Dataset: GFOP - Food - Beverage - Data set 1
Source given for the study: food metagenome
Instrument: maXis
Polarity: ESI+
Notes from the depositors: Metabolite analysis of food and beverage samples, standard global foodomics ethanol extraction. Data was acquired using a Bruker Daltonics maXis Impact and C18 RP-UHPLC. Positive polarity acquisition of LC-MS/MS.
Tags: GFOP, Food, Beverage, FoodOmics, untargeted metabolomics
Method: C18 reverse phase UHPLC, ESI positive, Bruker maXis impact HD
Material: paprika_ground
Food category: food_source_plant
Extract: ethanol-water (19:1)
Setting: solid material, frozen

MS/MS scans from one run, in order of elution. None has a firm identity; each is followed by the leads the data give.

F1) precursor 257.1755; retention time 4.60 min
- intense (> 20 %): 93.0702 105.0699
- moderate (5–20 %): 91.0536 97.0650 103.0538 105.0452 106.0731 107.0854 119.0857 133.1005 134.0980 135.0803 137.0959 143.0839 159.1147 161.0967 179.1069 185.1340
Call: Ion formula probably C14H25O4+. (p = 0.80).
Peaks:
91.0536 C7H7+
93.0702 C7H9+
97.0650 C6H9O+
103.0538 C8H7+
105.0699 C8H9+
107.0854 C8H11+
119.0857 C9H11+
133.1005 C10H13+
135.0803 C9H11O+
137.0959 C9H13O+
161.0967 C11H13O+
179.1069 C11H15O2+

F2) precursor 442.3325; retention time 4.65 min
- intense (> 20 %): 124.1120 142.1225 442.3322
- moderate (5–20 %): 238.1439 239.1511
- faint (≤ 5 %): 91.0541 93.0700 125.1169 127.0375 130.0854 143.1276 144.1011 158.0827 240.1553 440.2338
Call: Ion formula probably C28H44NO3+. (p = 0.53).
Peaks:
93.0700 C7H9+
124.1120 C8H14N+
130.0854 C6H12NO2+
142.1225 C8H16NO+
238.1439 C13H20NO3+
239.1511 C13H21NO3+•
442.3322 C28H44NO3+ (precursor)

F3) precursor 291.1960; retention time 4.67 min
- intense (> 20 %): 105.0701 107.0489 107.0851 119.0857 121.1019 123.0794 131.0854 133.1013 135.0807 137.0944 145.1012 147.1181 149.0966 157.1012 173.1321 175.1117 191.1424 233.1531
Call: C18H27O3+; most likely C18H26O3 as [M+H]+. No structure assigned. (p = 0.82).
Peaks:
105.0701 C8H9+
107.0489 C7H7O+
107.0851 C8H11+
119.0857 C9H11+
121.1019 C9H13+
131.0854 C10H11+
133.1013 C10H13+
135.0807 C9H11O+
145.1012 C11H13+
149.0966 C10H13O+
157.1012 C12H13+
173.1321 C13H17+
175.1117 C12H15O+
191.1424 C13H19O+
233.1531 C15H21O2+

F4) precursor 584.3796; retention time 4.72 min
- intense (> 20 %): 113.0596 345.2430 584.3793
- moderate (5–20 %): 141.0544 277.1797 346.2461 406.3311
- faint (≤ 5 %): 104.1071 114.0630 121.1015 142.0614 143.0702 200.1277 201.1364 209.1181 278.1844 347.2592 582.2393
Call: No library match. No formula scored well. Fragments with one fitting formula: 143.0702 C7H11O3+, 142.0614 C5H8N3O2+, 141.0544 C7H9O3+, 121.1015 C9H13+, 113.0596 C6H9O2+, 104.1071 C5H14NO+.

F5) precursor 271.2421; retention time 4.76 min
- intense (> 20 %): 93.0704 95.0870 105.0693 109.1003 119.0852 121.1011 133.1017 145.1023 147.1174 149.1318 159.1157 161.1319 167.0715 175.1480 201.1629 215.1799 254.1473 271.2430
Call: Composition C20H31+; not identified further. (p = 1.00).
Peaks:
93.0704 C7H9+
105.0693 C8H9+
109.1003 C8H13+
119.0852 C9H11+
121.1011 C9H13+
133.1017 C10H13+
147.1174 C11H15+
149.1318 C11H17+
161.1319 C12H17+
175.1480 C13H19+
201.1629 C15H21+
215.1799 C16H23+
271.2430 C20H31+ (precursor)

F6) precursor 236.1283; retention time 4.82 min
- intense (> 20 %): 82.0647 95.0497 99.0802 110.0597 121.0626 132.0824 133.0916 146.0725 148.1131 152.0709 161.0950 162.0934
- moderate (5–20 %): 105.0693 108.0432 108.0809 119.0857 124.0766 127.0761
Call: C13H18NO3+; most likely C13H17NO3 as [M+H]+. No structure assigned. (p = 0.89).
Peaks:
82.0647 C5H8N+
95.0497 C6H7O+
99.0802 C6H11O+
105.0693 C8H9+
108.0809 C7H10N+
110.0597 C6H8NO+
119.0857 C9H11+
124.0766 C7H10NO+
127.0761 C7H11O2+
146.0725 C10H10O+•
148.1131 C10H14N+
152.0709 C8H10NO2+

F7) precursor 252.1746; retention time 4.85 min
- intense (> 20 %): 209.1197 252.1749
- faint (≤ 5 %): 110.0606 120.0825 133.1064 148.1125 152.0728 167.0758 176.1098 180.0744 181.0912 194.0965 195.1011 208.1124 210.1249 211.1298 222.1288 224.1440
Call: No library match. Candidate ion formulas, none certain: C18H22N+ (score 0.87, explains 46%). Top candidate: [M+H]+ of C18H21N. Assuming C18H22N+: fragment formulas: 224.1440 C16H18N+, 208.1124 C15H14N+, 194.0965 C14H12N+, 148.1125 C10H14N+.

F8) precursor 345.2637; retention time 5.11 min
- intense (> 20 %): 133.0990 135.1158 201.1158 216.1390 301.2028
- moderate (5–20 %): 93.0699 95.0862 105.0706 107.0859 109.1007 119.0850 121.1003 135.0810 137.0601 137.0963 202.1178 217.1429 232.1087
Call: Ion formula probably C19H37O5+.

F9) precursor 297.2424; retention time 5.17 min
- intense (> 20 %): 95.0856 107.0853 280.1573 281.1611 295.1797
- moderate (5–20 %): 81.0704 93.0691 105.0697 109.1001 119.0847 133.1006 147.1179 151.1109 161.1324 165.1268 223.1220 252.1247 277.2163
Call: Composition C18H33O3+; not identified further.

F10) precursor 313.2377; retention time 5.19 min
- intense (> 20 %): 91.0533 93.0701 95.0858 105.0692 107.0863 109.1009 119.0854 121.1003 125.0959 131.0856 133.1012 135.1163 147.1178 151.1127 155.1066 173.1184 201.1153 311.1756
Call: Tentatively the lipid FA 18:2;O2 (C18H32O4, [M+H]+). (p = 0.57).
Peaks:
91.0533 C7H7+
93.0701 C7H9+
95.0858 C7H11+
105.0692 C8H9+
107.0863 C8H11+
109.1009 C8H13+
119.0854 C9H11+
121.1003 C9H13+
125.0959 C8H13O+
131.0856 C10H11+
133.1012 C10H13+
135.1163 C10H15+
147.1178 C11H15+
151.1127 C10H15O+
155.1066 C9H15O2+

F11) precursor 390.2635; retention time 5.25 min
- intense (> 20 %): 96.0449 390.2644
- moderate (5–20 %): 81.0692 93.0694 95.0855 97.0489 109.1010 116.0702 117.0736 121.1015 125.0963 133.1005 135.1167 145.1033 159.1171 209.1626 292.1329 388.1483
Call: Ion formula probably C23H36NO4+. (p = 0.53).
Peaks:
81.0692 C6H9+
93.0694 C7H9+
95.0855 C7H11+
96.0449 C5H6NO+
109.1010 C8H13+
116.0702 C5H10NO2+
121.1015 C9H13+
125.0963 C8H13O+
133.1005 C10H13+
135.1167 C10H15+
159.1171 C12H15+
390.2644 C23H36NO4+ (precursor)

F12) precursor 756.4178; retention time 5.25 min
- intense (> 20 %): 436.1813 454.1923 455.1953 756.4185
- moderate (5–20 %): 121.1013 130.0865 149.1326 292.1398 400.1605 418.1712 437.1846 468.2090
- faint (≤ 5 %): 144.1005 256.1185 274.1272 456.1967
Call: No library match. No formula scored well. Fragments with one fitting formula: 149.1326 C11H17+, 130.0865 C6H12NO2+, 121.1013 C9H13+.

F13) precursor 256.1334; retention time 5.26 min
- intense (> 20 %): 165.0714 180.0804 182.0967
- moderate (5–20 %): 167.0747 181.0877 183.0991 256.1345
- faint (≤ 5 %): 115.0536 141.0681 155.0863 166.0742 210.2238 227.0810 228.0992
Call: Ion formula probably C16H18NO2+. This ion alone may not settle the call. (p = 0.60).
Peaks:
115.0536 C9H7+
155.0863 C12H11+
180.0804 C13H10N+
182.0967 C13H12N+
256.1345 C16H18NO2+ (precursor)

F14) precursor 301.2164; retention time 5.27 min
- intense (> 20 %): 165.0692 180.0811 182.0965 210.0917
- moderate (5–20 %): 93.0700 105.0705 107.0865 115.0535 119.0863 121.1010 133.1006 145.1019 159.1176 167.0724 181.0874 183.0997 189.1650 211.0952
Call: Ion formula probably C20H29O2+. Some main peaks are unassigned, so the spectrum may be mixed.

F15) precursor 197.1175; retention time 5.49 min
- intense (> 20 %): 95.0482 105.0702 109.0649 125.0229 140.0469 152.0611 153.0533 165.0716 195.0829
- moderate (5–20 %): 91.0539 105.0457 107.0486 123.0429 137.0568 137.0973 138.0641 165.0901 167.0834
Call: Composition C11H17O3+; not identified further.
